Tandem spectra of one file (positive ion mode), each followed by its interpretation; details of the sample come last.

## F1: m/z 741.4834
mz: 203.1794 | int: 2
mz: 239.2365 | int: 1
mz: 313.2736 | int: 15 | label: C19H37O3+
mz: 314.2772 | int: 12
mz: 330.2792 | int: 2
mz: 331.2817 | int: 2
mz: 368.2879 | int: 1
mz: 598.5832 | int: 2
mz: 599.5005 | int: 30
mz: 600.5034 | int: 100
mz: 602.1074 | int: 1
mz: 739.1362 | int: 1
Best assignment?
Tentative composition C42H71NaO7P+. Another ion of the same compound would help confirm this. Confidence 0.53. Elutes at 6.4 min.

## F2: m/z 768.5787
mz: 184.0732 | int: 12 | label: C5H15NO4P+
mz: 185.0759 | int: 2
mz: 339.2889 | int: 5 | label: C21H39O3+
mz: 340.2923 | int: 6
mz: 341.2952 | int: 4
mz: 579.5330 | int: 8 | label: C37H71O4+
mz: 625.5160 | int: 11 | label: C34H74O7P+
mz: 626.5208 | int: 20
mz: 627.5239 | int: 100 | label: C37H71O7+
mz: 766.0920 | int: 1
What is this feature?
Tentative composition C40H83NO10P+. A better scan would help confirm this. Confidence 0.62. Elutes at 6.5 min.

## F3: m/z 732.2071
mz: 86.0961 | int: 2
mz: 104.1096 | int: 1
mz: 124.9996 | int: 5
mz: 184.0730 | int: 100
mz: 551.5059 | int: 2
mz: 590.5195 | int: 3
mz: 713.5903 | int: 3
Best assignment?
Formula candidates: C27H43NO20P+, score 0.08. Elutes at 6.6 min.

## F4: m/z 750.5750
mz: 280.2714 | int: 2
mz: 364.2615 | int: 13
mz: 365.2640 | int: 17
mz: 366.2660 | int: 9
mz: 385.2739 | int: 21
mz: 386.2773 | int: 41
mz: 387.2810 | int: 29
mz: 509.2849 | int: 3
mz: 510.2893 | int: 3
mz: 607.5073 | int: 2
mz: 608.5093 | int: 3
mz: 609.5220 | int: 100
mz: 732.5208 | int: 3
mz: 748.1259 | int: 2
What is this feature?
Formula candidates: C42H82NNaO6P+, score 0.23. Elutes at 6.7 min.

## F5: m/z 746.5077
mz: 164.0099 | int: 1
mz: 170.0579 | int: 5
mz: 184.0737 | int: 17
mz: 185.0766 | int: 2
mz: 463.2160 | int: 2
mz: 577.5170 | int: 100
mz: 605.4934 | int: 5
mz: 605.5259 | int: 2
mz: 703.4646 | int: 8 | label: C39H69NaO7P+
mz: 746.5065 | int: 47 | label: C41H74NNaO7P+ precursor
Which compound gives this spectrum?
Likely the lipid PE O-36:5 (C41H74NO7P, [M+Na]+). Confidence 0.73. Elutes at 6.8 min.

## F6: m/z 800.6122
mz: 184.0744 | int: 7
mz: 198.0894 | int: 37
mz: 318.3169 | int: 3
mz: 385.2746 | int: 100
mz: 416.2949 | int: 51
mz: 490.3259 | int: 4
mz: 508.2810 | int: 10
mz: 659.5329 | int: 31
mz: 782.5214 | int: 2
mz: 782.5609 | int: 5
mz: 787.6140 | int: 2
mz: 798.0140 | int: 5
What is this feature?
Tentative composition C45H85NO8P+. Elutes at 6.8 min.

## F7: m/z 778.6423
mz: 184.0737 | int: 22 | label: C5H15NO4P+
mz: 603.5346 | int: 2
mz: 637.5535 | int: 19 | label: C36H78O6P+
mz: 720.5900 | int: 100 | label: C40H83NO7P+
mz: 778.6392 | int: 26 | label: C42H89N3O7P+ precursor
What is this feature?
Tentatively the lipid SM 37:1;O3 (C42H85N2O7P, [M+NH4]+). Confidence 0.53. Elutes at 6.9 min.

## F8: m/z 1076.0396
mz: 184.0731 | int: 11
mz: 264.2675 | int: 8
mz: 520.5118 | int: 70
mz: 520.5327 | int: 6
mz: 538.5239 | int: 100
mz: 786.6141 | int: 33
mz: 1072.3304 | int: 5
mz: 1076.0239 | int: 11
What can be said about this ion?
Composition C68H135N2O6+; not identified further. Some main peaks are unassigned, so the spectrum may be mixed. Elutes at 7.0 min.

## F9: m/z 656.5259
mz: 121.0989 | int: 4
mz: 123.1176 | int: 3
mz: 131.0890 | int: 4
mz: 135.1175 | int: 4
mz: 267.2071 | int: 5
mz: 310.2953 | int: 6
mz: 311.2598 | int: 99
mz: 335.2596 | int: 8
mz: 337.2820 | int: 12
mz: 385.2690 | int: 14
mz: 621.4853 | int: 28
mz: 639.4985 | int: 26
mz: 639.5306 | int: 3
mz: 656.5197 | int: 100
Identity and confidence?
Precursor loses NH3 to 639.4985. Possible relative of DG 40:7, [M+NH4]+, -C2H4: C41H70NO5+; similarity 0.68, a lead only. Elutes at 7.0 min.

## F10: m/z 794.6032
mz: 184.0739 | int: 20 | label: C5H15NO4P+
mz: 526.3297 | int: 1 | label: C28H49NO6P+
mz: 653.5490 | int: 14
mz: 794.6025 | int: 100 | label: C46H85NO7P+ precursor
Annotation?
Ion C46H85NO7P+, likely [M+H]+ of C46H84NO7P; structure open. Likely class: Glycerophospholipids. Confidence 0.84. Elutes at 7.2 min.

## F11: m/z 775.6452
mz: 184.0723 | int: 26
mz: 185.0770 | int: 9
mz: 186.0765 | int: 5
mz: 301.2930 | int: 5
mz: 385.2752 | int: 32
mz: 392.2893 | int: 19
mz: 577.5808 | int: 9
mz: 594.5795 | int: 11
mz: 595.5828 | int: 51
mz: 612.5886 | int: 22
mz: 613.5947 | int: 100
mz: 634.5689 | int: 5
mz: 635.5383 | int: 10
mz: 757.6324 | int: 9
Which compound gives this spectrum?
Precursor loses C6H10O5 to 613.5947, C6H12O6 to 595.5828. Elutes at 7.2 min.

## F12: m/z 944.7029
mz: 262.2520 | int: 18 | label: C18H32N+
mz: 280.2653 | int: 1
mz: 572.5733 | int: 2
mz: 584.5740 | int: 11
mz: 584.5973 | int: 1
mz: 586.5752 | int: 2
mz: 602.5853 | int: 87 | label: C40H76NO2+
mz: 620.5963 | int: 15 | label: C40H78NO3+
mz: 764.6372 | int: 39 | label: C46H86NO7+
mz: 782.6459 | int: 16 | label: C46H88NO8+
mz: 812.6811 | int: 3
mz: 884.6287 | int: 2
mz: 926.6872 | int: 100 | label: C52H96NO12+
mz: 944.7001 | int: 91 | label: C52H98NO13+ precursor
What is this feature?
Tentatively the lipid Hex2Cer 40:2;O2 (C52H97NO13, [M+H]+). Confidence 0.61. Elutes at 7.3 min.

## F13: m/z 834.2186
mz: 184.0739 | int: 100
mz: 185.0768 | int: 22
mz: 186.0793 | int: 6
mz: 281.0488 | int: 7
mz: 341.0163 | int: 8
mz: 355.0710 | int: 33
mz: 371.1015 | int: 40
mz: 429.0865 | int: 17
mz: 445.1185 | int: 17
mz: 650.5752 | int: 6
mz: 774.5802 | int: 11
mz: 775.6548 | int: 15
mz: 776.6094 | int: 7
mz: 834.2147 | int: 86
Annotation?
Likely siloxane background ion. A better scan would help confirm this. Confidence 0.93. Elutes at 7.4 min.

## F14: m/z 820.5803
mz: 184.0737 | int: 5 | label: C5H15NO4P+
mz: 635.5961 | int: 1
mz: 639.5963 | int: 1
mz: 639.6279 | int: 1
mz: 640.6187 | int: 1
mz: 657.6111 | int: 2
mz: 658.6038 | int: 1
mz: 658.6306 | int: 2
mz: 677.3849 | int: 1
mz: 679.5613 | int: 61
mz: 748.6463 | int: 1
mz: 762.5932 | int: 15
mz: 777.5450 | int: 1
mz: 820.5828 | int: 100 | label: C47H83NO8P+ precursor
Annotation?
Tentative composition C47H83NO8P+. Likely class: Glycerophospholipids. Confidence 0.88. Elutes at 7.5 min.

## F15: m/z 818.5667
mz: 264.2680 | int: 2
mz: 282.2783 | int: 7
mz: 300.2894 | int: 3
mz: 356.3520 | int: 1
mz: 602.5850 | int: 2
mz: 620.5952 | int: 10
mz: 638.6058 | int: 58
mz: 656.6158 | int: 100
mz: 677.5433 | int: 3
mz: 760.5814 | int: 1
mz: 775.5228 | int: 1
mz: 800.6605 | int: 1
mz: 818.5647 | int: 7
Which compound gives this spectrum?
Tentative composition C45H82NNaO8P+. A better scan would help confirm this. Elutes at 7.6 min.

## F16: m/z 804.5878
mz: 322.3460 | int: 1
mz: 335.3296 | int: 2 | label: C23H43O+
mz: 385.2733 | int: 35
mz: 420.3234 | int: 16 | label: C22H47NO4P+
mz: 508.2803 | int: 2 | label: C27H43NO6P+
mz: 623.6191 | int: 1
mz: 624.6198 | int: 2
mz: 640.6188 | int: 1
mz: 641.6256 | int: 3 | label: C44H81O2+
mz: 642.6277 | int: 6
mz: 663.5691 | int: 10
mz: 786.5815 | int: 1
mz: 786.6689 | int: 1
mz: 804.5872 | int: 100 | label: C47H83NO7P+ precursor
Best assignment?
Likely the lipid PE O-42:7 (C47H82NO7P, [M+H]+). Confidence 0.72. Elutes at 7.8 min.

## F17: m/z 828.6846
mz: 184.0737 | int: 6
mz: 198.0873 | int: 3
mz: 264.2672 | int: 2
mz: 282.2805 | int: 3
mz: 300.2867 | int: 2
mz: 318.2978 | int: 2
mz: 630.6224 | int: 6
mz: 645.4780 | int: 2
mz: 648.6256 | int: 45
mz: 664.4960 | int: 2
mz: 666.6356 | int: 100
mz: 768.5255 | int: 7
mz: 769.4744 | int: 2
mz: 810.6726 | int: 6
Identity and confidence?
Likely the lipid HexCer 42:2;O3 (C48H91NO9, [M+H]+). What was isolated is the M+2 isotope of that ion. Confidence 0.74. Elutes at 7.8 min.

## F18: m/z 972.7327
mz: 250.2539 | int: 1
mz: 262.2527 | int: 15 | label: C18H32N+
mz: 280.2644 | int: 2
mz: 600.6183 | int: 1
mz: 612.6064 | int: 14 | label: C42H78NO+
mz: 614.6355 | int: 1
mz: 630.6163 | int: 83 | label: C42H80NO2+
mz: 648.6259 | int: 13 | label: C42H82NO3+
mz: 792.6664 | int: 39
mz: 810.6771 | int: 12
mz: 912.6535 | int: 11 | label: C51H92O13+•
mz: 954.7192 | int: 100 | label: C54H100NO12+
mz: 972.7286 | int: 87 | label: C54H102NO13+ precursor
What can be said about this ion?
Tentatively the lipid Hex2Cer 42:2;O2 (C54H101NO13, [M+H]+). Confidence 0.56. Elutes at 7.9 min.

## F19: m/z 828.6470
mz: 184.0733 | int: 100 | label: C5H15NO4P+
mz: 185.0771 | int: 12
mz: 197.0811 | int: 19 | label: C10H13O4+
mz: 648.6201 | int: 3
mz: 672.6248 | int: 6
mz: 764.5908 | int: 7 | label: C45H83NO6P+
mz: 793.6137 | int: 41 | label: C47H86O7P+
mz: 796.6157 | int: 7
mz: 801.6787 | int: 32
mz: 810.6771 | int: 10
mz: 811.6268 | int: 11 | label: C47H88O8P+
mz: 823.6630 | int: 28
Annotation?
Tentative composition C47H91NO8P+. Likely class: Glycerophospholipids. Confidence 0.80. Elutes at 7.9 min.

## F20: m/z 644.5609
mz: 131.0857 | int: 5 | label: C10H11+
mz: 171.1165 | int: 5 | label: C13H15+
mz: 213.1639 | int: 5 | label: C16H21+
mz: 215.1799 | int: 5 | label: C16H23+
mz: 227.1786 | int: 6 | label: C17H23+
mz: 269.2261 | int: 7 | label: C20H29+
mz: 293.2258 | int: 22 | label: C22H29+
mz: 311.2363 | int: 44 | label: C22H31O+
mz: 329.2476 | int: 7 | label: C22H33O2+
mz: 385.2726 | int: 47
mz: 387.2890 | int: 5 | label: C25H39O3+
mz: 609.5215 | int: 54 | label: C41H69O3+
mz: 627.5332 | int: 100 | label: C41H71O4+
mz: 644.5587 | int: 56 | label: C41H74NO4+ precursor
Identity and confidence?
Tentative composition C41H74NO4+. Elutes at 8.0 min.

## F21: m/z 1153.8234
mz: 264.2680 | int: 3
mz: 614.6292 | int: 4
mz: 617.5071 | int: 2
mz: 632.6321 | int: 41
mz: 650.6438 | int: 12 | label: C42H84NO3+
mz: 794.6887 | int: 5 | label: C48H92NO7+
mz: 812.6887 | int: 2
mz: 956.7377 | int: 12 | label: C54H102NO12+
mz: 974.7431 | int: 5
mz: 974.7708 | int: 2
mz: 1118.7854 | int: 69
mz: 1136.7980 | int: 100 | label: C60H114NO18+
mz: 1153.8232 | int: 7 | label: C60H117N2O18+ precursor
Identity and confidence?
Ion C60H117N2O18+, likely [M+NH4]+ of C60H113NO18; structure open. Likely class: Sphingolipids. Confidence 0.98. Elutes at 8.0 min.
Ranked candidates for C60H113NO18 [M+NH4]+: 0.18 CCCCCCCCCCCCCC=CC(O)C(COC1OC(CO)C(O)C(OC2OC(CO)C(O)C(O)C2O)C1OC1OC(CO)C(O)C(O)C1O)NC(=O)CCCCCCCCCCCCCCCCCCCCCCC | 0.13 iGb3Cer d18:0/24:1, CCCCCCCCC=CCCCCCCCCCCCCCC(=O)NC(COC1OC(CO)C(OC2OC(CO)C(O)C(OC3OC(CO)C(O)C(O)C3O)C2O)C(O)C1O)C(O)CCCCCCCCCCCCCCC | 0.11 CCCCCCCCCCCCCC=CC(O)C(COC1OC(CO)C(OC2OC(CO)C(OC3OC(CO)C(O)C(O)C3O)C(O)C2O)C(O)C1O)NC(=O)CCCCCCCCCCCCCCCCCCCCCCC | 0.07 CCCCCCCCCCCCCCCCCCCCCCCCCCCCCCCCCC=CC(O)C(COC1OC(CO)C(OC2OC(CO)C(OC3OC(CO)C(O)C(O)C3O)C(O)C2O)C(O)C1O)NC(=O)CCC | 0.05 CCCCCCCCCCCCCC=CC(O)C(COC1OC(COC2OC(CO)C(OC3OC(CO)C(O)C(O)C3O)C(O)C2O)C(O)C(O)C1O)NC(=O)CCCCCCCCCCCCCCCCCCCCCCC | 0.46 something else

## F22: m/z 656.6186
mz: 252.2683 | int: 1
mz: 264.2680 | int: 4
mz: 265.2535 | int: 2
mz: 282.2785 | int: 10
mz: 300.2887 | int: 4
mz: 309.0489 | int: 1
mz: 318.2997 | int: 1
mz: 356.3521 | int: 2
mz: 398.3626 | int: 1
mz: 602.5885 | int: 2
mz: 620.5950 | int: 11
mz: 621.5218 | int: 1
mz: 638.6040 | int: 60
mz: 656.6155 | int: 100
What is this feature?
Composition C40H82NO5+; not identified further. Elutes at 8.1 min.

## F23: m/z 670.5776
mz: 133.1049 | int: 7
mz: 159.1159 | int: 6 | label: C12H15+
mz: 199.1517 | int: 5
mz: 201.1653 | int: 8 | label: C15H21+
mz: 211.1452 | int: 5
mz: 213.1570 | int: 6
mz: 269.2248 | int: 8 | label: C20H29+
mz: 293.2279 | int: 25 | label: C22H29+
mz: 311.2361 | int: 50 | label: C22H31O+
mz: 329.2490 | int: 8 | label: C22H33O2+
mz: 385.2728 | int: 36 | label: C25H37O3+
mz: 387.2949 | int: 5
mz: 635.5371 | int: 45 | label: C43H71O3+
mz: 653.5454 | int: 100
Which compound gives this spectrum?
Tentative composition C43H76NO4+. Confidence 0.77. Elutes at 8.1 min.

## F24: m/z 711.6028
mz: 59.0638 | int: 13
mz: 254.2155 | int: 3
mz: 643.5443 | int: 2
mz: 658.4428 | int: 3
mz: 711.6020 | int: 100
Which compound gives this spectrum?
Tentative composition C45H79N2O4+. Another ion of the same compound would help confirm this. Elutes at 8.1 min.

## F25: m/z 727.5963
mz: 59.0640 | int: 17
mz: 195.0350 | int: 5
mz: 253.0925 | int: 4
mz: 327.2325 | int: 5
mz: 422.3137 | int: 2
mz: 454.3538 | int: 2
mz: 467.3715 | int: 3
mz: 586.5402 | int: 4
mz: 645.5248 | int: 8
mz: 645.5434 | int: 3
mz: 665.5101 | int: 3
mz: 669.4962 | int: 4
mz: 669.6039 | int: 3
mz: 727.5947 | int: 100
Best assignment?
Composition C45H79N2O5+; not identified further. Another ion of the same compound would help confirm this. Elutes at 8.1 min.

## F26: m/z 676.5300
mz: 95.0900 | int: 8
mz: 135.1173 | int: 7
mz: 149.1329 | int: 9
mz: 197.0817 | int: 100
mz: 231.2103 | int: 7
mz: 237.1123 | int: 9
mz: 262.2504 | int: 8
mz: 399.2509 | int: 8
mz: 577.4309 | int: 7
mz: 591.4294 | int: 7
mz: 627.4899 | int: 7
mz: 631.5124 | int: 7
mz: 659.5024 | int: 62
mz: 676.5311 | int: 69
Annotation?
Formula candidates: C44H70NO4+, score 0.54. Top candidate: [M+NH4]+ of C44H66O4. Assuming C44H70NO4+: peaks explained: 659.5024 C44H67O4+, 631.5124 C43H67O3+, 399.2509 C25H35O4+, 237.1123 C13H17O4+, 231.2103 C17H27+, 197.0817 C10H13O4+, 149.1329 C11H17+, 135.1173 C10H15+. Elutes at 8.2 min.

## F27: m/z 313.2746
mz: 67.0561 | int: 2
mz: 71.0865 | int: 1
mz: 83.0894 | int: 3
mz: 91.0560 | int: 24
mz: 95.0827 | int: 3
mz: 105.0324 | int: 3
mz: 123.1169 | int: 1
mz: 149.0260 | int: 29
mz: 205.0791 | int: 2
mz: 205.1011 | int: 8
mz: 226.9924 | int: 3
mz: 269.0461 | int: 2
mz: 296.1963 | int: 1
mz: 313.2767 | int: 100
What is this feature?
Tentative composition C19H37O3+. Possibly formed in the source. Elutes at 8.5 min.

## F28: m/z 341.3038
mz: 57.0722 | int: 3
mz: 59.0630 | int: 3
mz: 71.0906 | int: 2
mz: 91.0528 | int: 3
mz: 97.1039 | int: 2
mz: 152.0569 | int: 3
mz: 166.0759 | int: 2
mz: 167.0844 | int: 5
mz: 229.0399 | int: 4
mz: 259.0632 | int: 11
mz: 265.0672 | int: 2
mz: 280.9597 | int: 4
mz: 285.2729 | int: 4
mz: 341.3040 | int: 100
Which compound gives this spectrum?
Tentative composition C21H41O3+. A better scan would help confirm this. Elutes at 8.5 min.

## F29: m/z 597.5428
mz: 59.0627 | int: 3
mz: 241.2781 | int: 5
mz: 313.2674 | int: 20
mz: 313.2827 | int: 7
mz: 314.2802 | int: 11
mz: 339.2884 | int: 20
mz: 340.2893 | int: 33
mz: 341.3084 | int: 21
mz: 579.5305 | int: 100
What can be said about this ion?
Composition C37H73O5+; not identified further. Another ion of the same compound would help confirm this. Elutes at 8.5 min.

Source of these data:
Organism: Mus musculus
Material: Kidney
Health: diabetic
Method: positive ion mode
Genotype: db/db diabetic
Study: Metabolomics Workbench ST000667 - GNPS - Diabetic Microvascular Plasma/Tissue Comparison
